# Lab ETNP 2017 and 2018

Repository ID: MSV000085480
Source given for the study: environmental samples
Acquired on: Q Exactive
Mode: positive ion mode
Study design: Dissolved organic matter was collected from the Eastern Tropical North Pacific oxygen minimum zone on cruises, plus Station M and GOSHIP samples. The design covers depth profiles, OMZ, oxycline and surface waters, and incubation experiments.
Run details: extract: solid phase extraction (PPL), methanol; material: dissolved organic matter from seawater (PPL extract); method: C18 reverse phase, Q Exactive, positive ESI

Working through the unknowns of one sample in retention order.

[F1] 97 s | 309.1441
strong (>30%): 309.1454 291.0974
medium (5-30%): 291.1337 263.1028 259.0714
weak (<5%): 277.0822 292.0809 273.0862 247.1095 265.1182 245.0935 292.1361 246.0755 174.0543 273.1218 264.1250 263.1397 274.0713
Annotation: Precursor loses H2O to 291.1337, C2H6O to 263.1028. Formula: undetermined. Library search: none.

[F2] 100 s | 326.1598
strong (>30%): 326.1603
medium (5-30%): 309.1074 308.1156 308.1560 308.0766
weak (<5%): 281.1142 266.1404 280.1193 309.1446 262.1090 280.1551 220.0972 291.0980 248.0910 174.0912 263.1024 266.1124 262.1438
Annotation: Tentative composition C16H24NO6+. This spectrum alone may not be enough to confirm it.

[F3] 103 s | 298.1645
strong (>30%): 298.1646 [C15H24NO5+ (precursor)]
medium (5-30%): 281.1130 280.1209
weak (<5%): 280.1540 [C15H22NO4+] 238.1436 [C13H20NO3+] 234.0763 280.0822 252.0857 112.0755 [C6H10NO+] 253.1200 206.0813 192.0657 252.1600 [C14H22NO3+] 234.1486 [C14H20NO2+] 210.0759 [C10H12NO4+] 262.1096 208.0964 [C11H14NO3+] 234.1127 [C13H16NO3+]
Annotation: C15H24NO5+; most likely C15H23NO5 as [M+H]+. No structure assigned. A better scan would help confirm this. Estimated probability 0.70.
Possible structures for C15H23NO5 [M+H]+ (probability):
CC1CCC2C(C)C(=O)N(O)C3OC4(C)CCC1C23OO4, p=0.31
not listed, p=0.69

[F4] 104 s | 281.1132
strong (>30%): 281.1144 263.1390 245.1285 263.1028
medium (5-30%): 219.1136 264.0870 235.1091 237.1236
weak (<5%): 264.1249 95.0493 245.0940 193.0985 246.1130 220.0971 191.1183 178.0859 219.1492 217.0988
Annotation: Ion formula C13H17N2O5+; adduct and structure open. A better scan would help confirm this.

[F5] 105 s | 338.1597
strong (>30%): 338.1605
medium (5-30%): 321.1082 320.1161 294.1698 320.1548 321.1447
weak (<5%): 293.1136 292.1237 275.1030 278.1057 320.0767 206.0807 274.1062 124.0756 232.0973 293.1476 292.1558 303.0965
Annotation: Precursor loses CO2 to 294.1698. Low-mass fragments fit 124.0756 C7H10NO+. Formula: undetermined. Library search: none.

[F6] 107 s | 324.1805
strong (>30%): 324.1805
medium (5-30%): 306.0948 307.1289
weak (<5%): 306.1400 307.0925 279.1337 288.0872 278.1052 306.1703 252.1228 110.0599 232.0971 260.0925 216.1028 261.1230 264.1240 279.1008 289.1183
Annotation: Tentative composition C17H26NO5+. A better scan would help confirm this.

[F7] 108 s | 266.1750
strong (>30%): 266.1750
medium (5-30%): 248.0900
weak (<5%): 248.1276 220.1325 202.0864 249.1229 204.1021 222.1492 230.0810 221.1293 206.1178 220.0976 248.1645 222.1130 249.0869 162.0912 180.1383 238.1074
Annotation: Ion formula C15H24NO3+; adduct and structure open. A better scan would help confirm this.

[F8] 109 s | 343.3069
strong (>30%): 343.3067 [C18H39N4O2+ (precursor)] 100.1120 [C6H14N+]
medium (5-30%): 209.1648 227.1749 [C12H23N2O2+]
weak (<5%): 326.1249 308.0759 325.1396 308.1126 325.1024 279.0898 280.0801 326.0884 139.0867 [C7H11N2O+] 233.0811 117.1388 83.0857 261.0752 217.0858
Annotation: C18H39N4O2+; most likely C18H38N4O2 as [M+H]+. No structure assigned. A better scan would help confirm this. Estimated probability 0.86.
Possible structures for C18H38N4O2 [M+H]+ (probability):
N,N'-bis(6-aminohexyl)hexanediamide, NCCCCCCNC(=O)CCCCC(=O)NCCCCCCN, p=0.28
not listed, p=0.72

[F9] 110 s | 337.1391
strong (>30%): 321.1077 [C15H17N2O6+] 321.1454 293.1128 [C14H17N2O5+]
medium (5-30%): 275.1014 303.0954 322.0902 277.1187 [C14H17N2O4+] 322.1375 276.0867 [C14H14NO5+] 232.0970 [C13H14NO3+] 303.1326 294.0982 [C14H16NO6+] 249.1235 [C13H17N2O3+] 279.0972 [C13H15N2O5+] 304.0823 289.0807 304.1206 293.1477
Annotation: Tentative composition C16H21N2O6+. A better scan would help confirm this. Estimated probability 0.79.

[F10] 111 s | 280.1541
strong (>30%): 280.1546 [C15H22NO4+ (precursor)]
weak (<5%): 262.1081 262.1434 [C15H20NO3+] 234.1488 [C14H20NO2+] 134.0960 [C9H12N+] 182.1172 [C10H16NO2+] 263.1023 234.1131 [C13H16NO3+] 216.1020 [C13H14NO2+] 262.0721 220.1343 164.0706 [C9H10NO2+] 218.1169 [C13H16NO2+] 178.0864 [C10H12NO2+] 218.0820 [C12H12NO3+] 206.0821 [C11H12NO3+] 216.1399 244.0966
Annotation: Ion formula C15H22NO4+; adduct and structure open. Estimated probability 0.95.

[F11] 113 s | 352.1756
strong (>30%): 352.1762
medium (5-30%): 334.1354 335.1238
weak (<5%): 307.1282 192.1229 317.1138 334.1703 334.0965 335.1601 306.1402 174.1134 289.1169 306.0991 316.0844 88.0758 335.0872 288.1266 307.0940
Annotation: Ion formula C18H26NO6+; adduct and structure open. A better scan would help confirm this.

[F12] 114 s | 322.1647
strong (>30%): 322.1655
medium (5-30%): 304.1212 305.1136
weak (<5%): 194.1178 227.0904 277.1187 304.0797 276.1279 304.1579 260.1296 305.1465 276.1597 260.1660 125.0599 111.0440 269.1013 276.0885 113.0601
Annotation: Tentative composition C17H24NO5+. A better scan would help confirm this.

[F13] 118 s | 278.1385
strong (>30%): 278.1395 [C15H20NO4+ (precursor)]
medium (5-30%): 246.1121 [C14H16NO3+] 260.1290 [C15H18NO3+]
weak (<5%): 261.1237 163.0863 176.1427 [C12H18N+] 260.0935 232.1320 216.1385 [C14H18NO+] 232.0972 [C13H14NO3+] 218.1185 [C13H16NO2+] 126.0549 [C6H8NO2+] 233.1289 126.0912 [C7H12NO+] 216.1018 [C13H14NO2+] 260.1649 234.1483 [C14H20NO2+] 204.1013 [C12H14NO2+]
Annotation: C15H20NO4+; most likely C15H19NO4 as [M+H]+. No structure assigned. Estimated probability 0.81.

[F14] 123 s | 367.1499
strong (>30%): 367.1511 [C17H23N2O7+ (precursor)]
medium (5-30%): 349.1403 [C17H21N2O6+] 349.1012 350.1294 321.1054 331.1259 331.0902 303.1293 321.1443 [C16H21N2O5+] 303.0946 307.0917 [C14H15N2O6+]
weak (<5%): 277.1179 [C14H17N2O4+] 305.1488 [C16H21N2O4+] 285.1158 232.0972 [C13H14NO3+] 124.0757 [C7H10NO+] 307.1282 [C15H19N2O5+] 260.0916 [C14H14NO4+]
Annotation: Tentative composition C17H23N2O7+. This spectrum alone may not be enough to confirm it. Estimated probability 0.53.
Possible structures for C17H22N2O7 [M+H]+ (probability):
Tryptophan 2-C-mannoside, NC(Cc1c(C2OC(CO)C(O)C(O)C2O)[nH]c2ccccc12)C(=O)O, p=0.27
O=C(O)C1Cc2c([nH]c3ccccc23)C(C(O)C(O)C(O)C(O)CO)N1, p=0.05
1-beta-D-Glucopyranosyl-L-tryptophan, NC(Cc1cn(C2OC(CO)C(O)C(O)C2O)c2ccccc12)C(=O)O, p=0.03
not listed, p=0.65

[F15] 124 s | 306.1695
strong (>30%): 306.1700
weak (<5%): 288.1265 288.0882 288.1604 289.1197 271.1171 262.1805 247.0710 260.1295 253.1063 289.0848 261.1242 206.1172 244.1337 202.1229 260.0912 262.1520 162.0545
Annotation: Tentative composition C17H24NO4+. A better scan would help confirm this.

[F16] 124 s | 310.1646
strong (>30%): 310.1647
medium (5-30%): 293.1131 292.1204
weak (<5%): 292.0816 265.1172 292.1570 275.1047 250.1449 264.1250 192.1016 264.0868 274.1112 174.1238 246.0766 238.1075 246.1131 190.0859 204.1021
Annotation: Tentative composition C16H24NO5+.

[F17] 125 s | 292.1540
strong (>30%): 292.1552 [C16H22NO4+ (precursor)]
weak (<5%): 274.1108 274.1680 274.1433 [C16H20NO3+] 246.1102 110.0969 [C7H12N+] 275.1393 246.1486 [C15H20NO2+] 275.1037 230.1542 [C15H20NO+] 218.1183 [C13H16NO2+] 188.1070 [C12H14NO+] 232.0966 [C13H14NO3+] 247.1445 204.1007 228.1020 [C14H14NO2+] 230.1181 [C14H16NO2+] 232.1338 [C14H18NO2+]
Annotation: Ion formula C16H22NO4+; adduct and structure open. Estimated probability 1.00.

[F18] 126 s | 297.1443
strong (>30%): 297.1454 [C14H21N2O5+ (precursor)]
medium (5-30%): 279.1337 [C14H19N2O4+] 279.0980 280.1196 124.0758 [C7H10NO+] 233.1296 235.1083 [C12H15N2O3+] 251.1039 253.1187 [C12H17N2O4+] 261.1221
weak (<5%): 280.0822 251.1389 [C13H19N2O3+] 252.0878 [C12H14NO5+] 262.1076 [C14H16NO4+] 190.0863 [C11H12NO2+] 237.1250 252.1237 [C13H18NO4+] 234.1123 [C13H16NO3+]
Annotation: Tentative composition C14H21N2O5+. Estimated probability 0.76.

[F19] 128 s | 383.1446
strong (>30%): 383.1453 [C17H23N2O8+ (precursor)] 365.1341 [C17H21N2O7+]
medium (5-30%): 366.1191 [C17H20NO8+] 347.1205 365.0942 348.1091 [C17H18NO7+] 337.1398 [C16H21N2O6+] 319.1237 337.0985 365.1735 329.1050 347.0806 320.1148 229.0865 [C14H13O3+] 321.1436 [C16H21N2O5+]
weak (<5%): 351.1194 [C16H19N2O7+] 319.0861 323.1245 [C15H19N2O6+]
Annotation: Tentative composition C17H23N2O8+. Estimated probability 0.65.

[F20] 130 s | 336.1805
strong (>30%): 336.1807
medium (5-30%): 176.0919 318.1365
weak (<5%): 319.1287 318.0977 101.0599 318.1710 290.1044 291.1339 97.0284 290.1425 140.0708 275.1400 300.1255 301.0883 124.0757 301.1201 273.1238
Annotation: Tentative composition C18H26NO5+. A better scan would help confirm this.

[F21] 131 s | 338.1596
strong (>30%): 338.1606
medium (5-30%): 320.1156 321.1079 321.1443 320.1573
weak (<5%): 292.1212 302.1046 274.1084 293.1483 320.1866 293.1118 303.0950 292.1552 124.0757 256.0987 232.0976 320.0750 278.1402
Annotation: Tentative composition C17H24NO6+. Another ion of the same compound would help confirm this.

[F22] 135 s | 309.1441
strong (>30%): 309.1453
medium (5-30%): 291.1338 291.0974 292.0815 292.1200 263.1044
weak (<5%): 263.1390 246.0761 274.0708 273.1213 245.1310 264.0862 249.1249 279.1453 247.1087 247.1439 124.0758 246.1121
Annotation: Ion formula C15H21N2O5+; adduct and structure open.

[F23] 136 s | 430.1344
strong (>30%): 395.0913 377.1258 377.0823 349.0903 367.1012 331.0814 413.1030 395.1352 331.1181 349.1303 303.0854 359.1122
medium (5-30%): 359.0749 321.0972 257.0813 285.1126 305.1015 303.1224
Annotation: Ion formula C18H24NO11+; adduct and structure open.

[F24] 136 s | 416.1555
strong (>30%): 381.1208 363.1078 [C18H19O8+] 335.1125 [C17H19O7+] 317.1020 [C17H17O6+] 399.1331 381.0724 345.0967 [C18H17O7+] 335.0752 [C16H15O8+] 299.0909 [C17H15O5+] 353.0849 353.1245 [C17H21O8+] 271.0962 [C16H15O4+] 363.0699 289.1069 [C16H17O5+]
medium (5-30%): 273.1118 [C16H17O4+] 289.0709 [C15H13O6+] 399.0905 247.0967 [C14H15O4+]
Annotation: C18H26NO10+; most likely C18H22O10 as [M+NH4]+. No structure assigned. Estimated probability 0.98.

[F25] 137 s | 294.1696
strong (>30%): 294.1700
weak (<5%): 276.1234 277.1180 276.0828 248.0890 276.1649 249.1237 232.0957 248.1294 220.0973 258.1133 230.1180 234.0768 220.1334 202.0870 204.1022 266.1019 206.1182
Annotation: Tentative composition C16H24NO4+.
